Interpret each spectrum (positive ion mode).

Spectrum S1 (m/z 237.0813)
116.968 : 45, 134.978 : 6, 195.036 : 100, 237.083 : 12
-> Probably not a sample metabolite as such: calcium adduct ion, CaC8H21O3S+. Elutes at 1143 s.

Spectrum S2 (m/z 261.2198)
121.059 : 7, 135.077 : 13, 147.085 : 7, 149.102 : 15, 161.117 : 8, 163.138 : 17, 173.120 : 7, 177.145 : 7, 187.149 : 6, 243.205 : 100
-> Ion formula probably C18H29O+. A better scan would help confirm this. Elutes at 1158 s.

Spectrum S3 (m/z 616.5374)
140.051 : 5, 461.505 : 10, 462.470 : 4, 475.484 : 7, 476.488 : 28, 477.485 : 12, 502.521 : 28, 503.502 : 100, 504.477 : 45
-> Likely inorganic or metal-containing ion. A better scan would help confirm this. Elutes at 1151 s.

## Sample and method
Source: Homo sapiens
Mass spectrometer: LTQ Orbitrap Velos
Method: lipidomics, positive mode
Material: Calu-3 2B4 cells
Treatment: MERS-CoV delta35 mutant infection
Time: 3 hours
Title: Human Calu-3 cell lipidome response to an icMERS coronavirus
